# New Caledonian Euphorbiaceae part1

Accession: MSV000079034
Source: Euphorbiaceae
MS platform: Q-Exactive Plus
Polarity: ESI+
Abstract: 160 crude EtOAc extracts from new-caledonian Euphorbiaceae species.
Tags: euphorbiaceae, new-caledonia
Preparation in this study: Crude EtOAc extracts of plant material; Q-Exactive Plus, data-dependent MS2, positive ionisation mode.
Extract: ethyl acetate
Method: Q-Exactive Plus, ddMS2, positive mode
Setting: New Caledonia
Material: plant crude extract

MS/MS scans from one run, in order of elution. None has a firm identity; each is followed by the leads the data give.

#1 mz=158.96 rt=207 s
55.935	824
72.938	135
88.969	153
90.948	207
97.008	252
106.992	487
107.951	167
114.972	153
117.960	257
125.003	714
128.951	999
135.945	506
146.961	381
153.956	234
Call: Likely inorganic or metal-containing ion.

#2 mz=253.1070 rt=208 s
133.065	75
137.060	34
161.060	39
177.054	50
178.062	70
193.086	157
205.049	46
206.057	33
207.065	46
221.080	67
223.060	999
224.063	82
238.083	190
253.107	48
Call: Formula: undetermined. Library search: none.

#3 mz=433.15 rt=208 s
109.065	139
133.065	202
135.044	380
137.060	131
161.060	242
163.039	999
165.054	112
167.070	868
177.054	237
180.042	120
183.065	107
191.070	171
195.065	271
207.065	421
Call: Formula: undetermined. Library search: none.

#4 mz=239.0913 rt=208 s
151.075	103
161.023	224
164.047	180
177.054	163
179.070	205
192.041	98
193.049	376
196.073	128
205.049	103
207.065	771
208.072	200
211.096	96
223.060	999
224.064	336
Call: Formula: undetermined. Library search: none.

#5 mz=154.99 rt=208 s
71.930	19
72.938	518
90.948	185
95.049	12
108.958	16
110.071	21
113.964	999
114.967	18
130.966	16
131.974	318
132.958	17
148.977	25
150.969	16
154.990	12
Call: Likely inorganic or metal-containing ion.

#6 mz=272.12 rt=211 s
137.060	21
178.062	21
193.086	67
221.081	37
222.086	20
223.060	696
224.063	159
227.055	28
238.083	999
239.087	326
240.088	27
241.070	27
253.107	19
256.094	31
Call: Ion formula probably C13H19O6+. What was isolated is the M+1 isotope of that ion.

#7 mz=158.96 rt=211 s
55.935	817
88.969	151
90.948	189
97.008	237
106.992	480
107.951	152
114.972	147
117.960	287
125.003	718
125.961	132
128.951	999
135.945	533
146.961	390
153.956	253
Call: Likely inorganic or metal-containing ion.

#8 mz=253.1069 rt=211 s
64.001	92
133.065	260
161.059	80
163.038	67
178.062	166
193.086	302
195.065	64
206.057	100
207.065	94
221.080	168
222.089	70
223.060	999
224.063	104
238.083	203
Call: Formula: undetermined. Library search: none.

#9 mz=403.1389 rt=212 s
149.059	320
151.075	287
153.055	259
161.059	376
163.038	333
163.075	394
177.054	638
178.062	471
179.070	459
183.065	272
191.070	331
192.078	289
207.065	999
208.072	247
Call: Formula: undetermined. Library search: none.

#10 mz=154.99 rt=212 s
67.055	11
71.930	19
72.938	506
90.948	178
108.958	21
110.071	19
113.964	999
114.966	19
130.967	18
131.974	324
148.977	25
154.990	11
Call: Likely inorganic or metal-containing ion.

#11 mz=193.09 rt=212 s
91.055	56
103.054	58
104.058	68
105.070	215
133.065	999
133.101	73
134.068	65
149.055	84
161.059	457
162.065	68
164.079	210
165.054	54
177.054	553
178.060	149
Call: Fragments with one fitting formula: 133.101 C10H13+. Formula: undetermined. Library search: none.

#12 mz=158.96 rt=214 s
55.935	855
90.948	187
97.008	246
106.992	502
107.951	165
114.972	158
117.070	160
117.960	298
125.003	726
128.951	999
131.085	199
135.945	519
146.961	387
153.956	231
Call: Likely inorganic or metal-containing ion.

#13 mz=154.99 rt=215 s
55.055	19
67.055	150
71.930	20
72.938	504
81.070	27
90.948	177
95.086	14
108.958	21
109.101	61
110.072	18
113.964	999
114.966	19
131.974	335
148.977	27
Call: Likely inorganic or metal-containing ion.

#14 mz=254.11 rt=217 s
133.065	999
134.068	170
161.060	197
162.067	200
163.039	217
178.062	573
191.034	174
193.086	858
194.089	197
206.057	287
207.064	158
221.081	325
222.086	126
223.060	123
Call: The ion is C13H17O5+. What was isolated is the M+1 isotope of that ion.

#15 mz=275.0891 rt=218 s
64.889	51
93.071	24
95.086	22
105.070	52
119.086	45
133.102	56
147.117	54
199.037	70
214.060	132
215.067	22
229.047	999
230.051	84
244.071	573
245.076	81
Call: Fragments with one fitting formula: 147.117 C11H15+, 133.102 C10H13+, 105.070 C8H9+. Formula: undetermined. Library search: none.
